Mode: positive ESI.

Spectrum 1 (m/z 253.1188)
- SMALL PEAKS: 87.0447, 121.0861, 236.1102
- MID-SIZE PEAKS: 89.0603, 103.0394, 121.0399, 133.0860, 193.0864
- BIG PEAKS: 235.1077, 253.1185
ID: Ion formula probably C12H17N2O4+. Estimated probability 0.72. It comes off at 1.2 min.

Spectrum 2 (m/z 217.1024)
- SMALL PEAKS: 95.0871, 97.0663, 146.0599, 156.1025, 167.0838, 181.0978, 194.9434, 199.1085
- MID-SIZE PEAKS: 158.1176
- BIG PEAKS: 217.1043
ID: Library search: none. Formula: undetermined. By mass alone: 156.1025 C8H14NO2+. It comes off at 1.2 min.

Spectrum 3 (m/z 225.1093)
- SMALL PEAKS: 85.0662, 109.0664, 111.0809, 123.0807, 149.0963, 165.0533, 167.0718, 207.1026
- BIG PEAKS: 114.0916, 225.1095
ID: Ion formula probably C10H18NaO4+. A better scan would help confirm this. It comes off at 1.2 min.

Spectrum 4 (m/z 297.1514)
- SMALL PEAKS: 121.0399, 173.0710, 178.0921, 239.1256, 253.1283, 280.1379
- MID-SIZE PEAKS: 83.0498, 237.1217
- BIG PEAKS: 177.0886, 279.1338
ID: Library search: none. Formula: undetermined. By mass alone: 83.0498 C5H7O+. It comes off at 1.2 min.

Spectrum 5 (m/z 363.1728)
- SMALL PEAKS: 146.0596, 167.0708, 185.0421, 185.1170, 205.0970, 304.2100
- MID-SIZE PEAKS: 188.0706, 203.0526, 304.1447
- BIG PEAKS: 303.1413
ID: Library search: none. Formula candidates: C19H27N2O3S+ (84% of fragment height). It comes off at 1.2 min.

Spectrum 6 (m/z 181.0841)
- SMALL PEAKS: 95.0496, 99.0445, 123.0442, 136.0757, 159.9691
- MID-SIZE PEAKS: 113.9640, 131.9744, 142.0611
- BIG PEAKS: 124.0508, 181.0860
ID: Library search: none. Formula: undetermined. By mass alone: 142.0611 C5H8N3O2+, 124.0508 C5H6N3O+, 123.0442 C7H7O2+, 99.0445 C5H7O2+. It comes off at 1.2 min.

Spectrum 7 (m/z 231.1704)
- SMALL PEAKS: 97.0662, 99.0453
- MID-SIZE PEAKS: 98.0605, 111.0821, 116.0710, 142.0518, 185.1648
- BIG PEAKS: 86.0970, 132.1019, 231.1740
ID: Peaks explained: 185.1648 C10H21N2O+, 132.1019 C6H14NO2+, 86.0970 C5H12N+. Ion C11H23N2O3+, likely [M+H]+ of C11H22N2O3; structure open. Class: Carboxylic acids and derivatives. Estimated probability 0.84. It comes off at 1.2 min.
Ranked candidates for C11H22N2O3 [M+H]+: 2-(5-aminopentanoylamino)-4-methylpentanoic acid, CC(C)CC(NC(=O)CCCCN)C(=O)O, p=0.21 | Valylleucine, CC(C)CC(NC(=O)C(N)C(C)C)C(=O)O, p=0.08 | not listed, p=0.71

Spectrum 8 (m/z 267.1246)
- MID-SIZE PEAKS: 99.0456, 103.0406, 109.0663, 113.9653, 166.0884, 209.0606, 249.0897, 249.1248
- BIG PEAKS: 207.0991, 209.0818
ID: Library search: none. Formula: undetermined. It comes off at 1.2 min.

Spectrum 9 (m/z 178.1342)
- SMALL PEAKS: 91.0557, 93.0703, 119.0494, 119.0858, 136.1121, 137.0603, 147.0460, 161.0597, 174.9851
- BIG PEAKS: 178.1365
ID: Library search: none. Formula: undetermined. By mass alone: 136.1121 C9H14N+, 119.0858 C9H11+, 93.0703 C7H9+. It comes off at 1.2 min.

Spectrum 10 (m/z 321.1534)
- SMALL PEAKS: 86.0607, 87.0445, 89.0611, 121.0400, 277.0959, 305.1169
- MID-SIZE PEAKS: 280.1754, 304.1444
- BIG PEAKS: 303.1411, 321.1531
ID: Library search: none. Formula: undetermined. By mass alone: 87.0445 C4H7O2+, 86.0607 C4H8NO+. It comes off at 1.2 min.

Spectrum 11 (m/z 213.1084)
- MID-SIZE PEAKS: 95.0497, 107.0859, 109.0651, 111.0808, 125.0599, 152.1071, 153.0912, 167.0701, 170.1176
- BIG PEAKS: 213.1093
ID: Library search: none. Formula: undetermined. It comes off at 1.2 min.

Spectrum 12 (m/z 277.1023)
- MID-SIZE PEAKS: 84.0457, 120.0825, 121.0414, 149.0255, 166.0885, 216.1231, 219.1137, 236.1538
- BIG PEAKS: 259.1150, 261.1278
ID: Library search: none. Formula: undetermined. It comes off at 1.2 min.

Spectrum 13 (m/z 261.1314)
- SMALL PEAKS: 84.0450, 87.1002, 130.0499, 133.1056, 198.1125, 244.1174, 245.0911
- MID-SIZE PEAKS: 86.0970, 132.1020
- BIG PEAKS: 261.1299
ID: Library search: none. Formula: undetermined. By mass alone: 86.0970 C5H12N+, 84.0450 C4H6NO+. It comes off at 1.3 min.

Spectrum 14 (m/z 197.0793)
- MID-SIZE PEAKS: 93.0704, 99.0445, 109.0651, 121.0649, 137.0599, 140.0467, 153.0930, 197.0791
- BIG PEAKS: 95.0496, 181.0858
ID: Ion formula probably C8H14NaO4+. This spectrum alone may not be enough to confirm it. Estimated probability 0.71. It comes off at 1.3 min.

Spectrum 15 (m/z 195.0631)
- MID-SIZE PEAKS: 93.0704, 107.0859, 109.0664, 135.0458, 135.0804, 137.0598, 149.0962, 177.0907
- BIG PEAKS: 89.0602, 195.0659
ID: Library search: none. Formula: undetermined. By mass alone: 93.0704 C7H9+, 89.0602 C4H9O2+. It comes off at 1.3 min.

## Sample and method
Sample origin: Homo sapiens
MS platform: Q Exactive
Study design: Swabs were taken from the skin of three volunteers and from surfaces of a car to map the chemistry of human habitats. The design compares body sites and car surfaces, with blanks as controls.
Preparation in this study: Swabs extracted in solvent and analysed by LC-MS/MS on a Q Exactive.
Material: skin swab
Area: right
Title: MS Group 3 through 3
Keywords: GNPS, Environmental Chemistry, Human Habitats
